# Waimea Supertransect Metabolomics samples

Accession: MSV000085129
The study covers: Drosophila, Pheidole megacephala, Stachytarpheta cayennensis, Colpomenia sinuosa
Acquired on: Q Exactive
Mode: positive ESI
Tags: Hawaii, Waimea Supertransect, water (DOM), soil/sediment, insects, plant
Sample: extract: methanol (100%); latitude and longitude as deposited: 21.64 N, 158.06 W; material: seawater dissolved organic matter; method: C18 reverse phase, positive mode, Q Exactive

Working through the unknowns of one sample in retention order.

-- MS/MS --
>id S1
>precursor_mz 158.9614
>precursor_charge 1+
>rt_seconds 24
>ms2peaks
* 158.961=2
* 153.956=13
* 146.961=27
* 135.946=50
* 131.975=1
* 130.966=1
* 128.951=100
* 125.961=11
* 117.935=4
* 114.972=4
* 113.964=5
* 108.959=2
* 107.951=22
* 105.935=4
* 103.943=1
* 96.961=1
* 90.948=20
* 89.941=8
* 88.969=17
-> Reads as inorganic or metal-containing ion. Confidence 0.80.

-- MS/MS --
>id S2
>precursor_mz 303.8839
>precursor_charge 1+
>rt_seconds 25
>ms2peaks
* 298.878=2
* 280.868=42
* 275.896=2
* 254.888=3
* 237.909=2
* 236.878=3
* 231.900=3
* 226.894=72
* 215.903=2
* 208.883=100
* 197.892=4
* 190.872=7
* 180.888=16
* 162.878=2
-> Reads as inorganic or metal-containing ion. Confidence 0.80.

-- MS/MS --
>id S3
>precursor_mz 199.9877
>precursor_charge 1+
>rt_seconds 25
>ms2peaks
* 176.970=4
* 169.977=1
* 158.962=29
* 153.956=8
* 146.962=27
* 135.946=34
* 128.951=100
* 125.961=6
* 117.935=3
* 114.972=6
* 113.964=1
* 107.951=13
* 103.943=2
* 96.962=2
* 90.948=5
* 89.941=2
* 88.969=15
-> Reads as inorganic or metal-containing ion. Confidence 0.80.

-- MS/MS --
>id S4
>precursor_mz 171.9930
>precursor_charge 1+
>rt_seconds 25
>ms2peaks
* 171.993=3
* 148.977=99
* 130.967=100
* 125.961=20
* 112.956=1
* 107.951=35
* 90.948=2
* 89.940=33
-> Reads as inorganic or metal-containing ion. Confidence 0.80.

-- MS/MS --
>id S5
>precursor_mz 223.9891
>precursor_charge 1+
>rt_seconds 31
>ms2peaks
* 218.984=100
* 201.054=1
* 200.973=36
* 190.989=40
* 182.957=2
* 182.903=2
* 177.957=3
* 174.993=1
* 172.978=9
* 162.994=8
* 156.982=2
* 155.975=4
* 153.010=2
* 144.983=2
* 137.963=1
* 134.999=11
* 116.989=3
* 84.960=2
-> Reads as metal adduct ion. Confidence 0.58.

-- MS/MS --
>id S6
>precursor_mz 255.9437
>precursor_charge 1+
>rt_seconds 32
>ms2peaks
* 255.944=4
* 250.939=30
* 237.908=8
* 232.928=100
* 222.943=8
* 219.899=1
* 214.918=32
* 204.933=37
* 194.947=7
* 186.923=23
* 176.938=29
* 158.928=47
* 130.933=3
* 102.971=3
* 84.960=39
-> Reads as inorganic or metal-containing ion. Confidence 0.80.

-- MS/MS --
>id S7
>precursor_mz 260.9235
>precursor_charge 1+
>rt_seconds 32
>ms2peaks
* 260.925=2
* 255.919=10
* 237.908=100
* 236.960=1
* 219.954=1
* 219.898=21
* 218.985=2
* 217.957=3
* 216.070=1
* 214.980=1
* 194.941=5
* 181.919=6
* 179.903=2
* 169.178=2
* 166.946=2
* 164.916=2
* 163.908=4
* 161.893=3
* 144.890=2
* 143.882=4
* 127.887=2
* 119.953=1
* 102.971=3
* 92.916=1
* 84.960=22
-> Reads as inorganic or metal-containing ion. Confidence 0.80.

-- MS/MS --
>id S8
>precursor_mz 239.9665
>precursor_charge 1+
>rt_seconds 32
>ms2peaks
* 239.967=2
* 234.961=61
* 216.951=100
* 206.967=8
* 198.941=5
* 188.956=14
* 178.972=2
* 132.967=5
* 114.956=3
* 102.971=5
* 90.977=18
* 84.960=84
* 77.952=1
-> Reads as inorganic or metal-containing ion. Confidence 0.80.

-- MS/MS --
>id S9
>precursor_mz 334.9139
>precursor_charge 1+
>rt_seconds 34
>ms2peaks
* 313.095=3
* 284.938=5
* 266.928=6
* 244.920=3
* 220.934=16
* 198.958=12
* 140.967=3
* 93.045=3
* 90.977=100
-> Reads as inorganic or metal-containing ion. Confidence 0.80.

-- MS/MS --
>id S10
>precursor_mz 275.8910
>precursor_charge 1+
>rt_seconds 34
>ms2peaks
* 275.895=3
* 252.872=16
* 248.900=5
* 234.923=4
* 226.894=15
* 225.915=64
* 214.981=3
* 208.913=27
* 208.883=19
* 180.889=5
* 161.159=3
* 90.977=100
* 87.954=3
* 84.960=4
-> Reads as inorganic or metal-containing ion. Confidence 0.80.

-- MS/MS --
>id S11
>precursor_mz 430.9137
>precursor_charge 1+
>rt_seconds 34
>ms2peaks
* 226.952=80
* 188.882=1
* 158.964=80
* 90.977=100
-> Probably not a sample metabolite as such: salt cluster ion, C6H6O12Na7+. Confidence 0.84.

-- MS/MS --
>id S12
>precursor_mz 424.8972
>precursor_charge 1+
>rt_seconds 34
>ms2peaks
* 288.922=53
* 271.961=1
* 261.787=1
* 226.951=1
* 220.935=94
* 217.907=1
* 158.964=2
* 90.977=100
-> Reads as inorganic or metal-containing ion. This scan alone may not settle the call. Confidence 0.78.

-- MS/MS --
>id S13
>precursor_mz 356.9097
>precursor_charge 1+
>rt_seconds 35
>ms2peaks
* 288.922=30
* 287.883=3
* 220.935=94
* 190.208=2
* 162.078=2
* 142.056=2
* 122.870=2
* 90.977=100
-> Reads as inorganic or metal-containing ion. This scan alone may not settle the call. Confidence 0.78.

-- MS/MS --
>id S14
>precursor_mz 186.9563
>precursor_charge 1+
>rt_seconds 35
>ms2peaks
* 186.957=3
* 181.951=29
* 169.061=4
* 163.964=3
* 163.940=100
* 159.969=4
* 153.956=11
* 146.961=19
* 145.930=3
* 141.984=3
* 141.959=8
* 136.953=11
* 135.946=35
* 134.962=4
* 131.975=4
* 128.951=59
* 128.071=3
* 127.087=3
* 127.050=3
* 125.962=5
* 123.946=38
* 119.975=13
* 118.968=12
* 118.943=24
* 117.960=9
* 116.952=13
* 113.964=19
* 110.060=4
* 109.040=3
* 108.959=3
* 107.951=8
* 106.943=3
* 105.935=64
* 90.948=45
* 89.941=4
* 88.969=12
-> Reads as inorganic or metal-containing ion. Confidence 0.80.

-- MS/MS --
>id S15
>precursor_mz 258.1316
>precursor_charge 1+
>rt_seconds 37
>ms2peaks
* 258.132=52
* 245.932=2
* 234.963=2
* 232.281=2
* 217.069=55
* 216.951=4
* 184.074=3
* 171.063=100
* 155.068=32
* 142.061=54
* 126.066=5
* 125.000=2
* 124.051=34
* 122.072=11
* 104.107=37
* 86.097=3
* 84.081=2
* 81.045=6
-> Likely formula C10H21NO5 ([M+Na]+, ion C10H21NNaO5+). This ion alone may not settle the call. Confidence 0.85.
Annotated peaks: 104.107 C5H14NO+ | 155.068 C6H12NaO3+ | 171.063 C6H12NaO4+ (loss of C4H9NO) | 258.132 C10H21NNaO5+ precursor
